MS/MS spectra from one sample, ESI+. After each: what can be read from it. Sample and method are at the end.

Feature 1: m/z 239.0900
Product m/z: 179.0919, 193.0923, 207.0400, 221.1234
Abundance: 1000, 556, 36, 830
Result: Best ion formula, uncertain: C12H15O5+. A better scan would help confirm this. Much of the strong signal is not assigned to this ion. Retention time: 627 s.

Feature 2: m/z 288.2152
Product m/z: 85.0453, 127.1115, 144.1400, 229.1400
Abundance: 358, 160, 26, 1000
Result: The ion is C15H30NO4+. A better scan would help confirm this. Much of the strong signal is not assigned to this ion. Retention time: 627 s.

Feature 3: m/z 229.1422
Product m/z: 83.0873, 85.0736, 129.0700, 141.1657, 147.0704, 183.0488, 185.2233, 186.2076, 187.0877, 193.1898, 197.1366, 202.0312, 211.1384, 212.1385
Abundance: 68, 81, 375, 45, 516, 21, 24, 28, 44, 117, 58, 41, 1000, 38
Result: The ion is C12H21O4+. A better scan would help confirm this. Much of the strong signal is not assigned to this ion. Retention time: 628 s.

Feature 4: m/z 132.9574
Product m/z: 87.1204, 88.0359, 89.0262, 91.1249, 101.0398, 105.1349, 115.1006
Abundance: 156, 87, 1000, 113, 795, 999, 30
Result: Likely inorganic or metal-containing ion. A better scan would help confirm this. Retention time: 628 s.

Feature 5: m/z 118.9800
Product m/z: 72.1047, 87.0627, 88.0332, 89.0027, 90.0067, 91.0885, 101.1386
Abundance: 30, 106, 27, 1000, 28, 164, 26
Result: Likely inorganic or metal-containing ion. A better scan would help confirm this. Retention time: 628 s.

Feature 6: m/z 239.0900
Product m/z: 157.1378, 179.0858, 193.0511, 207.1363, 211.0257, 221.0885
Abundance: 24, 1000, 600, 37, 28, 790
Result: Best ion formula, uncertain: C12H15O5+. A better scan would help confirm this. Much of the strong signal is not assigned to this ion. Retention time: 628 s.

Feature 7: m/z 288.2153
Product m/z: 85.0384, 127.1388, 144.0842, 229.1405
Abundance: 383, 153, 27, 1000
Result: Best ion formula, uncertain: C15H30NO4+. A better scan would help confirm this. Much of the strong signal is not assigned to this ion. Retention time: 628 s.

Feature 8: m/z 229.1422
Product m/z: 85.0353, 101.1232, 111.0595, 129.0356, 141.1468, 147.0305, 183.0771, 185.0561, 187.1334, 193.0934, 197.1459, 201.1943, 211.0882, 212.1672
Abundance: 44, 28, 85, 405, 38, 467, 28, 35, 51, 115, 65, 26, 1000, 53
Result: Best ion formula, uncertain: C12H21O4+. A better scan would help confirm this. Much of the strong signal is not assigned to this ion. Retention time: 629 s.

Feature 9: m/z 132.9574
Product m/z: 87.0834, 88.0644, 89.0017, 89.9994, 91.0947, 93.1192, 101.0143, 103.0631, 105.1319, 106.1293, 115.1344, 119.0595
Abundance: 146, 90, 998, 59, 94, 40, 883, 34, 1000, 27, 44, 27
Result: Likely inorganic or metal-containing ion. A better scan would help confirm this. Retention time: 629 s.

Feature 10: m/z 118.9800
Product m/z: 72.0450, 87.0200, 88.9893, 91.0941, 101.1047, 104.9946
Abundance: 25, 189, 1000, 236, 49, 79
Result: Likely inorganic or metal-containing ion. A better scan would help confirm this. Retention time: 629 s.

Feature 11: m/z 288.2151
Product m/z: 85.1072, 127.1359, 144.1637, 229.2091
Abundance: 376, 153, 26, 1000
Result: Best ion formula, uncertain: C15H30NO4+. A better scan would help confirm this. Much of the strong signal is not assigned to this ion. Retention time: 629 s.

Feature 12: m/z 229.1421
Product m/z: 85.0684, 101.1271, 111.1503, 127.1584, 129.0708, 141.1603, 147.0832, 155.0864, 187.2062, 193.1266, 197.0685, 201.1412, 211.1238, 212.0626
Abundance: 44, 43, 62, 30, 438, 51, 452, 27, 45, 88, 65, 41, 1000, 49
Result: Best ion formula, uncertain: C12H21O4+. A better scan would help confirm this. Much of the strong signal is not assigned to this ion. Retention time: 630 s.

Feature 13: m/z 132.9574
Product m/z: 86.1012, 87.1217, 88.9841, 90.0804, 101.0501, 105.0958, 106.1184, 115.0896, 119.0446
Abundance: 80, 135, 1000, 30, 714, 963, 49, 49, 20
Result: Likely inorganic or metal-containing ion. A better scan would help confirm this. Retention time: 630 s.

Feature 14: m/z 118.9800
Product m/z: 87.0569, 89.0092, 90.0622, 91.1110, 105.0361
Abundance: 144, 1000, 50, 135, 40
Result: Likely inorganic or metal-containing ion. A better scan would help confirm this. Retention time: 630 s.

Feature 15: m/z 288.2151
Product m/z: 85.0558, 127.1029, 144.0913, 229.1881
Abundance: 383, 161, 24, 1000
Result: Best ion formula, uncertain: C15H30NO4+. A better scan would help confirm this. Much of the strong signal is not assigned to this ion. Retention time: 630 s.

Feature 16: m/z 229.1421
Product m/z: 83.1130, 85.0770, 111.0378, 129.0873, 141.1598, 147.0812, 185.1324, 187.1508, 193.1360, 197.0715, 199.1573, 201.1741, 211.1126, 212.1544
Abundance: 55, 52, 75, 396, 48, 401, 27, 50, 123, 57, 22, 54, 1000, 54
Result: Best ion formula, uncertain: C12H21O4+. A better scan would help confirm this. Much of the strong signal is not assigned to this ion. Retention time: 630 s.

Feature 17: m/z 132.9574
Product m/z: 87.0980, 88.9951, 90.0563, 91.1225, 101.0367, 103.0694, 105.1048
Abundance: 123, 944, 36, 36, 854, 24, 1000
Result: Likely inorganic or metal-containing ion. A better scan would help confirm this. Retention time: 631 s.

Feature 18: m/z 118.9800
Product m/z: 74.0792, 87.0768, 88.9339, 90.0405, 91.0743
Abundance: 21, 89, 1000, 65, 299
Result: Likely inorganic or metal-containing ion. A better scan would help confirm this. Retention time: 631 s.

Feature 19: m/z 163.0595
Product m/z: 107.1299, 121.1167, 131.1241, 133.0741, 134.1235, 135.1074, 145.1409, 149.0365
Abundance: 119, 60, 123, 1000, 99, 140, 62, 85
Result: Best ion formula, uncertain: C6H11O5+. A better scan would help confirm this. Much of the strong signal is not assigned to this ion. Retention time: 631 s.

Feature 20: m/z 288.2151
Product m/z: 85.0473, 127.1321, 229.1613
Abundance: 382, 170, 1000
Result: Best ion formula, uncertain: C15H30NO4+. A better scan would help confirm this. Much of the strong signal is not assigned to this ion. Retention time: 631 s.

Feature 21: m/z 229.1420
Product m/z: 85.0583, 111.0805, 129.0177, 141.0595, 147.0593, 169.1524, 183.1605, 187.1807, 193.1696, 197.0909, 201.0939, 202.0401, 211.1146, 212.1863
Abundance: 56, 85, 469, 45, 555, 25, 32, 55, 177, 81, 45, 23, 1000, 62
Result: Best ion formula, uncertain: C12H21O4+. A better scan would help confirm this. Much of the strong signal is not assigned to this ion. Retention time: 631 s.

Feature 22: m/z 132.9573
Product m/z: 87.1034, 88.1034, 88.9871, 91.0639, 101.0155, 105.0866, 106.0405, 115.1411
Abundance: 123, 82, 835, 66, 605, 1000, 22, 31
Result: Likely inorganic or metal-containing ion. A better scan would help confirm this. Retention time: 632 s.

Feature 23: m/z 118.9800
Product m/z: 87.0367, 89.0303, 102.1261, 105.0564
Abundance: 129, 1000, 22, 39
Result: Likely inorganic or metal-containing ion. A better scan would help confirm this. Retention time: 632 s.

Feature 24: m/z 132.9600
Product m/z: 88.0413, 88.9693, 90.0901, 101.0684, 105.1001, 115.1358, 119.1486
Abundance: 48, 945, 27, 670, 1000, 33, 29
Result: Likely inorganic or metal-containing ion. A better scan would help confirm this. Retention time: 632 s.

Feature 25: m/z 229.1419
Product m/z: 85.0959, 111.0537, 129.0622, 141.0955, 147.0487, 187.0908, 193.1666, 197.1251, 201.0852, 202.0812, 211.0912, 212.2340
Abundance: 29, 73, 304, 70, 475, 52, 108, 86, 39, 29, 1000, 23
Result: Best ion formula, uncertain: C12H21O4+. A better scan would help confirm this. Much of the strong signal is not assigned to this ion. Retention time: 632 s.

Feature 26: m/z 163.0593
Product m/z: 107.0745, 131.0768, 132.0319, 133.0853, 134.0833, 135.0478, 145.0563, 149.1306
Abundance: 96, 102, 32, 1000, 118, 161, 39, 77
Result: Best ion formula, uncertain: C6H11O5+. A better scan would help confirm this. Much of the strong signal is not assigned to this ion. Retention time: 633 s.

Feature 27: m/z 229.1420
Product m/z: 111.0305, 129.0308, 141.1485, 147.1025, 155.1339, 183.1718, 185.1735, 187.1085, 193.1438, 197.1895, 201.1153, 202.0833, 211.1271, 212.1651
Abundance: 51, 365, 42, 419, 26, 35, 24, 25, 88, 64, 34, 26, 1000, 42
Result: Best ion formula, uncertain: C12H21O4+. A better scan would help confirm this. Much of the strong signal is not assigned to this ion. Retention time: 633 s.

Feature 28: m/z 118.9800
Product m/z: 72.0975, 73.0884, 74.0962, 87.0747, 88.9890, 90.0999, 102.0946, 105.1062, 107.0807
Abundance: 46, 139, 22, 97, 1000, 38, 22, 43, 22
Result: Likely inorganic or metal-containing ion. A better scan would help confirm this. Retention time: 633 s.

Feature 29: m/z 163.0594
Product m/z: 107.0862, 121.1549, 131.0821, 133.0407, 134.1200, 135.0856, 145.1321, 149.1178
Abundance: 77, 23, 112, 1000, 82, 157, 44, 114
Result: Best ion formula, uncertain: C6H11O5+. A better scan would help confirm this. Much of the strong signal is not assigned to this ion. Retention time: 634 s.

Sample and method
Sample origin: Homo sapiens
Mass spectrometer: LTQ Orbitrap Velos (Thermo Scientific)
Study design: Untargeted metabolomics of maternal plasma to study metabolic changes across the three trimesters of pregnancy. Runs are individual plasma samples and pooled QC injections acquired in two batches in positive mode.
This injection: material: maternal plasma
Dataset: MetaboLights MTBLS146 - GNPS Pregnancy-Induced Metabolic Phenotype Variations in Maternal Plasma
Tags: Homo sapiens
